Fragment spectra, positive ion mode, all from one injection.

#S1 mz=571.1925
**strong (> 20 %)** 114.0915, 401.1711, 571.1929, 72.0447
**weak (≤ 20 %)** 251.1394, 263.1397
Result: Low-mass fragments fit 114.0915 C6H12NO+, 72.0447 C3H6NO+. Ranked ion formulas (unconfirmed): C28H31N2O11+, score 0.51. Retention time: 462 s.

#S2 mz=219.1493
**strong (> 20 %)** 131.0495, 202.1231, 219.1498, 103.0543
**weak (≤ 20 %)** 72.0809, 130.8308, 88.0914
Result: Neutral losses: NH3 to 202.1231. [M+H]+ of C13H18N2O; best candidate, uncertain: Cinnamoyl putrescin, NCCCCNC(=O)C=Cc1ccccc1. Confidence 0.67. Retention time: 538 s.
Structure candidates for C13H18N2O [M+H]+, most likely first: Cinnamoyl putrescin, NCCCCNC(=O)C=Cc1ccccc1, p=67% | not listed, p=33%

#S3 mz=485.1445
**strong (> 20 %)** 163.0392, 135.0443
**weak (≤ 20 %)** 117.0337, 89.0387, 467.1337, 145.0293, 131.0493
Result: Neutral losses: H2O to 467.1337. [M+H]+ of C25H24O10; a weak lead is O=C(C=Cc1ccccc1)OC1CC(O)(C(=O)O)CC(OC(=O)C=Cc2ccc(O)c(O)c2)C1O or something close to it. Confidence 0.52. Retention time: 968 s.
Structure candidates for C25H24O10 [M+H]+, most likely first: O=C(C=Cc1ccccc1)OC1CC(O)(C(=O)O)CC(OC(=O)C=Cc2ccc(O)c(O)c2)C1O, p=36% | O=C(C=Cc1ccc(O)c(O)c1)OC1CC(O)(C(=O)O)CC(O)C1OC(=O)C=Cc1ccccc1 (in silico), p=6% | O=C(C=Cc1ccccc1)OC1CC(O)(C(=O)O)CC(O)C1OC(=O)C=Cc1ccc(O)c(O)c1 (in silico), p=6% | not listed, p=52%

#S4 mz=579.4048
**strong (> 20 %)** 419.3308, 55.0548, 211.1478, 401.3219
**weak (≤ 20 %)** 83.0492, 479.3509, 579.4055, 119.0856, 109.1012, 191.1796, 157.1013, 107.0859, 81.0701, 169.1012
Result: Tentative composition C37H55O5+. Confidence 0.68. Retention time: 1005 s.

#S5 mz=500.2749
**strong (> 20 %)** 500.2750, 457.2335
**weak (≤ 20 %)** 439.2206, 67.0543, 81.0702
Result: Probably LPE 18:2, C23H44NO7P, as [M+Na]+. A better scan would help confirm this. Confidence 0.73. Retention time: 1068 s.

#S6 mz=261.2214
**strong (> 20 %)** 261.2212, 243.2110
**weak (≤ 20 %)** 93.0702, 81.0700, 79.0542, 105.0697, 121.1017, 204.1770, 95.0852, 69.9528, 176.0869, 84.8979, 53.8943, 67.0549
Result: Neutral losses: H2O to 243.2110. A weak lead: FA 18:3, C18H30O2, [M+H-H2O]+. Confidence 0.52. Retention time: 1125 s.

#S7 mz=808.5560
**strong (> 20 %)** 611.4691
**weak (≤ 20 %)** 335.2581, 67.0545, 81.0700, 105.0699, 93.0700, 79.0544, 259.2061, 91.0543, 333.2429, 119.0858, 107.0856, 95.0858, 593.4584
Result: Low-mass fragments fit 105.0699 C8H9+, 93.0700 C7H9+, 81.0700 C6H9+, 79.0544 C6H7+, 67.0545 C5H7+. Retention time: 1242 s.

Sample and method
Organism: Camellia sinensis
Mass spectrometer: Thermo Q-Exactive Focus
Study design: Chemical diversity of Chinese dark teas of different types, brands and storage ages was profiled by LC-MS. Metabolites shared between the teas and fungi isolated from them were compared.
Sample metadata: treatment: Keemum an tea; factory: Anhui Huangshan Qimen County Sunyi Shunan Tea Factory; material: dark tea leaves; time: 2 years storage
Dataset: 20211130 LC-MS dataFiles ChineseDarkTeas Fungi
Tags: Chinese dark teas, fungi
MassIVE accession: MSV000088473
